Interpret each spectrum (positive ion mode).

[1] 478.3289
59.0496 26 C3H7O+ / 62.0605 17 C2H8NO+ / 81.0702 19 C6H9+ / 86.0966 99 C5H12N+ / 104.1071 50 C5H14NO+ / 124.9999 29 C2H6O4P+ / 163.0158 20 C5H8O4P+ / 184.0735 22 C5H15NO4P+ / 337.2751 48 C21H37O3+ / 478.3305 100 C24H49NO6P+ precursor
Identity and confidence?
A weak lead: LPC O-16:2, C24H48NO6P, [M+H]+. Retention time: 361 s.

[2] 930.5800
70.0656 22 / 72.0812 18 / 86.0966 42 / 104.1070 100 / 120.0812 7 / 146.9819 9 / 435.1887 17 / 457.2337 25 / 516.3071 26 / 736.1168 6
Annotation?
Fragments with one fitting formula: 120.0812 C8H10N+, 104.1070 C5H14NO+, 86.0966 C5H12N+, 72.0812 C4H10N+, 70.0656 C4H8N+. Possible markers: 104.1070 (choline), 86.0966 (leucine or isoleucine immonium), 70.0656 (proline immonium). No formula scored well. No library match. Retention time: 343 s.

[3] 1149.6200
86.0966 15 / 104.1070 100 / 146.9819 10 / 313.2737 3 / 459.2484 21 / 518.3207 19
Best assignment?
Fragments with one fitting formula: 104.1070 C5H14NO+, 86.0966 C5H12N+. Possible markers: 104.1070 (choline), 86.0966 (leucine or isoleucine immonium). No formula scored well. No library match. Retention time: 365 s.

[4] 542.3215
86.0967 17 C5H12N+ / 104.1071 100 C5H14NO+ / 146.9820 22 C2H5NaO4P+ / 337.2723 5 C19H38NaO3+ / 483.2489 35 C23H41NaO7P+ (loss of C3H9N) / 484.2511 3 / 542.3224 7 C26H50NNaO7P+ precursor
Identity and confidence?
C26H50NNaO7P+; most likely C26H50NO7P as [M+Na]+. No structure assigned. Class: Glycerophospholipids. Retention time: 364 s.

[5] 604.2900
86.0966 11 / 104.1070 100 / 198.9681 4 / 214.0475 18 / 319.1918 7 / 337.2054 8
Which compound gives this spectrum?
Fragments with one fitting formula: 104.1070 C5H14NO+, 86.0966 C5H12N+. Possible markers: 104.1070 (choline). No formula scored well. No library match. Retention time: 355 s.

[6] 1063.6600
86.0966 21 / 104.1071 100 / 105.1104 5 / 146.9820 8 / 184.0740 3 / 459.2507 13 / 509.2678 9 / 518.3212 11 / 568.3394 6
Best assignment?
Ion formula probably C52H100N2NaO14P2+. What was isolated is the M+2 isotope of that ion. Retention time: 367 s.

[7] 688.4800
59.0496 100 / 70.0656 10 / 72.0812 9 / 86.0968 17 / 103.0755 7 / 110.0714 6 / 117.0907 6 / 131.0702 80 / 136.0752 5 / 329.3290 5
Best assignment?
Fragments with one fitting formula: 131.0702 C6H11O3+, 110.0714 C5H8N3+, 103.0755 C5H11O2+, 86.0968 C5H12N+, 72.0812 C4H10N+, 70.0656 C4H8N+, 59.0496 C3H7O+. Possible markers: 86.0968 (leucine or isoleucine immonium). Ranked ion formulas (unconfirmed): C40H66NO8+, score 0.30. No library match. Retention time: 356 s.

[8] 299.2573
57.0340 7 C3H5O+ / 57.0704 31 C4H9+ / 67.0548 5 C5H7+ / 71.0859 24 C5H11+ / 81.0700 17 C6H9+ / 85.1015 14 C6H13+ / 95.0855 28 C7H11+ / 109.1013 6 C8H13+ / 282.2800 7 / 299.2581 100 C18H35O3+ precursor
What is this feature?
A weak lead: MG 15:0, C18H36O4, [M+H-H2O]+. Retention time: 343 s.

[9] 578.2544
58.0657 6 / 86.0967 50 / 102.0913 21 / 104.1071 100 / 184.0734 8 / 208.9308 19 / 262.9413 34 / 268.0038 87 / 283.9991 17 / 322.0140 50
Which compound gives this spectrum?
Fragments with one fitting formula: 104.1071 C5H14NO+, 102.0913 C5H12NO+, 86.0967 C5H12N+, 58.0657 C3H8N+. Possible markers: 104.1071 (choline). No formula scored well. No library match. Retention time: 368 s.

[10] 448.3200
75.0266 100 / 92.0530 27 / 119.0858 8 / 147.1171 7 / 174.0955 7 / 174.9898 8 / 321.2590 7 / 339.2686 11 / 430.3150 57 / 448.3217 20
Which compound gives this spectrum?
Fragments with one fitting formula: 147.1171 C11H15+, 119.0858 C9H11+. No formula scored well. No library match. Retention time: 347 s.

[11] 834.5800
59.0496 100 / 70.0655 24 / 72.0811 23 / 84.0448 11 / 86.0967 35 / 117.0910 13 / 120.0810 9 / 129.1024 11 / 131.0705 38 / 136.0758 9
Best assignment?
Fragments with one fitting formula: 136.0758 C8H10NO+, 131.0705 C6H11O3+, 129.1024 C6H13N2O+, 120.0810 C8H10N+, 117.0910 C6H13O2+, 86.0967 C5H12N+, 84.0448 C4H6NO+, 72.0811 C4H10N+, 70.0655 C4H8N+, 59.0496 C3H7O+. Possible markers: 86.0967 (leucine or isoleucine immonium), 70.0655 (proline immonium). No formula scored well. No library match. Retention time: 348 s.

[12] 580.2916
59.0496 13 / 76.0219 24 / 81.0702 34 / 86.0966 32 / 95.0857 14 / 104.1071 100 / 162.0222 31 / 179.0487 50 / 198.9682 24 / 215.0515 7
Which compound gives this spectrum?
Fragments with one fitting formula: 104.1071 C5H14NO+, 95.0857 C7H11+, 86.0966 C5H12N+, 81.0702 C6H9+, 59.0496 C3H7O+. Possible markers: 104.1071 (choline), 86.0966 (leucine or isoleucine immonium). No formula scored well. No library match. Retention time: 360 s.

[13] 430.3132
75.0266 100 C3H7S+ / 92.0529 32 C3H10NS+ / 135.1163 7 C10H15+ / 174.9913 14 / 215.1803 7 C16H23+ / 339.2683 9 C24H35O+ (loss of C3H9NS) / 373.1680 10 / 375.1623 7 / 413.2366 34 / 430.3144 47 C27H44NOS+ precursor
What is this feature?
C27H44NOS+; most likely C27H47NO3S as [M+H-2H2O]+. No structure assigned. A better scan would help confirm this. Retention time: 347 s.
Possible structures for C27H47NO3S [M+H-2H2O]+ (probability): CSCCNC(=O)CCC(C)C1CCC2C3C(O)CC4CC(O)CCC4(C)C3CCC12C: 0.17; CSCCNC(=O)CCC(C)C1CCC2C3CC(O)C4CC(O)CCC4(C)C3CCC12C (in silico): 0.08; CSCCNC(=O)CCC(C)C1CCC2C3CCC4CC(O)CCC4(C)C3CC(O)C12C: 0.03; none of these: 0.72

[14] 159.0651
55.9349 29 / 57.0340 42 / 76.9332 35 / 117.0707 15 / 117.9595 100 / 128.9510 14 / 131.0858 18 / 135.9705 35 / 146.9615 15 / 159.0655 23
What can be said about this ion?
C7H11O4+; most likely C7H10O4 as [M+H]+. No structure assigned. Retention time: 344 s.

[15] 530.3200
86.0965 23 C5H12N+ / 104.1070 100 C5H14NO+ / 146.9820 18 C2H5NaO4P+ / 184.0734 4 / 325.2743 3 / 471.2484 33 C22H41NaO7P+ (loss of C3H9N)
What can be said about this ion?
A weak lead: LPC 17:1, C25H50NO7P, [M+Na]+. Retention time: 357 s.

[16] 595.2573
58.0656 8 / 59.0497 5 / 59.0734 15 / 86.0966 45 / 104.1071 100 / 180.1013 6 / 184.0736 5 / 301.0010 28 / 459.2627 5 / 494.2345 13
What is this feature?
Fragments with one fitting formula: 104.1071 C5H14NO+, 86.0966 C5H12N+, 59.0497 C3H7O+, 58.0656 C3H8N+. Possible markers: 104.1071 (choline). No formula scored well. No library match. Retention time: 367 s.

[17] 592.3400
86.0966 28 C5H12N+ / 97.9159 3 / 104.1070 100 C5H14NO+ / 105.1104 4 / 146.9822 19 C2H5NaO4P+ / 216.1896 3 / 332.1825 4 / 423.0381 4 / 533.2657 15 C27H43NaO7P+ (loss of C3H9N) / 540.7268 4
Annotation?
A weak lead: LPC 22:5, C30H52NO7P, [M+Na]+. Retention time: 363 s.

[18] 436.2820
69.0702 10 C5H9+ / 70.0656 15 C4H8N+ / 81.0702 9 C6H9+ / 84.0810 14 C5H10N+ / 95.0855 14 C7H11+ / 158.0925 10 / 264.2687 100 C18H34N+ / 282.2794 61 C18H36NO+ / 418.2717 30 C21H41NO5P+ (loss of H2O) / 436.2842 23 C21H43NO6P+ precursor
Identity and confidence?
A weak lead: LPE O-16:2, C21H42NO6P, [M+H]+. Retention time: 349 s.

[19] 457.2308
67.0546 5 C5H7+ / 69.0701 5 C5H9+ / 81.0700 4 C6H9+ / 83.0858 4 C6H11+ / 95.0855 10 C7H11+ / 146.9819 61 C2H5NaO4P+ / 311.2567 25 C17H36NaO3+ / 415.2824 12 / 416.2846 6 / 457.2328 100 C21H39NaO7P+ precursor
Annotation?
Ion formula probably C21H39NaO7P+. This ion alone may not settle the call. Retention time: 342 s.

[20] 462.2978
67.0546 22 C5H7+ / 69.0703 12 C5H9+ / 81.0701 25 C6H9+ / 93.0699 13 C7H9+ / 95.0856 27 C7H11+ / 121.1011 13 C9H13+ / 290.2842 83 C20H36N+ / 308.2947 100 C20H38NO+ / 444.2877 42 C23H43NO5P+ (loss of H2O) / 462.3006 42 C23H45NO6P+ precursor
Identity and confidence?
Probably LPE O-18:3, C23H44NO6P, as [M+H]+. Retention time: 362 s.

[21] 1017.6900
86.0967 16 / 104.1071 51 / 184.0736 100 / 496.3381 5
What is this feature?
Fragments with one fitting formula: 104.1071 C5H14NO+, 86.0967 C5H12N+. Possible markers: 104.1071 (choline). No formula scored well. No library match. Retention time: 370 s.

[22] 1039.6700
70.0656 4 / 72.0811 4 / 72.9198 4 / 84.0812 5 C5H10N+ / 86.0965 31 C5H12N+ / 104.1071 100 C5H14NO+ / 127.8652 4 / 184.0737 85 C5H15NO4P+ / 350.2249 5 / 520.3411 21
What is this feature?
Ion formula probably C52H101N2O14P2+. Retention time: 356 s.

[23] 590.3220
79.0545 8 C6H7+ / 81.0700 7 C6H9+ / 86.0966 52 C5H12N+ / 93.0700 7 C7H9+ / 104.1071 24 C5H14NO+ / 105.0698 6 C8H9+ / 146.9819 100 C2H5NaO4P+ / 385.2765 6 / 407.2561 28 / 531.2478 40 C27H41NaO7P+ (loss of C3H9N)
Annotation?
A weak lead: LPC 22:6, C30H50NO7P, [M+Na]+. Retention time: 351 s.

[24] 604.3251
86.0969 5 C5H12N+ / 104.1071 30 C5H14NO+ / 115.9461 5 / 116.1309 5 / 136.0321 5 / 151.1310 4 / 161.8138 6 / 214.0475 100 C10H9NNaO3+ / 563.3155 6 / 604.3239 21 C34H47NNaO7+ precursor
Best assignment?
C34H47NNaO7+; most likely C34H47NO7 as [M+Na]+. No structure assigned. A better scan would help confirm this. Retention time: 351 s.
Possible structures for C34H47NO7 [M+Na]+ (probability): CC(CCC(=O)O)C1CCC2C3C(O)CC4CC(OC(=O)CC5C(=O)Nc6ccccc65)CCC4(C)C3CC(O)C12C (in silico): 0.12; none of these: 0.88

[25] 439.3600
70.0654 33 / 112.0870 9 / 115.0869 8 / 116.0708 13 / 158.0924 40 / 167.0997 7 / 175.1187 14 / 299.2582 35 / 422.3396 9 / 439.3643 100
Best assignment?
Fragments with one fitting formula: 158.0924 C6H12N3O2+, 116.0708 C5H10NO2+, 115.0869 C5H11N2O+, 112.0870 C5H10N3+, 70.0654 C4H8N+. Possible markers: 70.0654 (proline immonium). No formula scored well. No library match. Retention time: 363 s.

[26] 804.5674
59.0497 100 C3H7O+ / 103.0754 13 C5H11O2+ / 117.0915 14 C6H13O2+ / 131.0705 92 C6H11O3+ / 175.1336 5 C9H19O3+
Annotation?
Ion formula probably C39H82NO15+. Retention time: 361 s.
Possible structures for C39H78O15 [M+NH4]+ (probability): CC(O)COC(C)COC(C)COC(C)COC(C)COC(C)COC(C)COC(C)COC(C)COC(C)COC(C)COC(C)COC(C)C(=O)O (in silico): 0.11; CC(O)COC(C)COC(C)COC(C)COC(C)COC(C)COC(C)COC(C)COC(C)COC(C)COC(C)COC(C)COCCC(=O)O: 0.06; none of these: 0.83

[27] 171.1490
55.0547 3 / 72.0447 73 C3H6NO+ (loss of C6H13N) / 83.0857 19 C6H11+ (loss of C3H8N2O) / 89.0710 98 C3H9N2O+ (loss of C6H10) / 89.9400 7 / 107.9505 3 / 125.9608 8 / 130.9667 13 / 148.9772 35 / 171.1494 100 C9H19N2O+ precursor
Best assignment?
[M+H]+ of C9H18N2O; best candidate, uncertain: 3-Cyclohexyl-1,1-dimethylurea, CN(C)C(=O)NC1CCCCC1. Retention time: 352 s.
Possible structures for C9H18N2O [M+H]+ (probability): 3-Cyclohexyl-1,1-dimethylurea, CN(C)C(=O)NC1CCCCC1: 0.58; none of these: 0.42

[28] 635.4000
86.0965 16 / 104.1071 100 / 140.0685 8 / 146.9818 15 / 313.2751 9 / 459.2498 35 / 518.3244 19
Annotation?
Fragments with one fitting formula: 104.1071 C5H14NO+, 86.0965 C5H12N+. Possible markers: 104.1071 (choline), 86.0965 (leucine or isoleucine immonium). No formula scored well. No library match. Retention time: 367 s.

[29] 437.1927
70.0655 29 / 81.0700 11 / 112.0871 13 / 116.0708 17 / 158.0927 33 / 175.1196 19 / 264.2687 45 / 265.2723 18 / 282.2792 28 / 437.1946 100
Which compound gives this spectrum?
Fragments with one fitting formula: 158.0927 C6H12N3O2+, 116.0708 C5H10NO2+, 112.0871 C5H10N3+, 81.0700 C6H9+, 70.0655 C4H8N+. Possible markers: 70.0655 (proline immonium). No formula scored well. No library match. Retention time: 349 s.

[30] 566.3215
67.0546 8 C5H7+ / 81.0700 9 C6H9+ / 86.0966 48 C5H12N+ / 91.0544 9 C7H7+ / 93.0700 8 C7H9+ / 104.1071 50 C5H14NO+ / 146.9819 100 C2H5NaO4P+ / 383.2563 16 / 507.2484 46 C25H41NaO7P+ (loss of C3H9N) / 566.3220 9 C28H50NNaO7P+ precursor
What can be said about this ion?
C28H50NNaO7P+; most likely C28H50NO7P as [M+Na]+. No structure assigned. Class: Glycerophospholipids. Retention time: 350 s.

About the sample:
Sample origin: Mus musculus
Instrument: Q Exactive
Method: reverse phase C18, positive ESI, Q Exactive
Material: colon
Extract: methanol-water (1:1)
Title: ABX 3D Mouse Plates 1-16
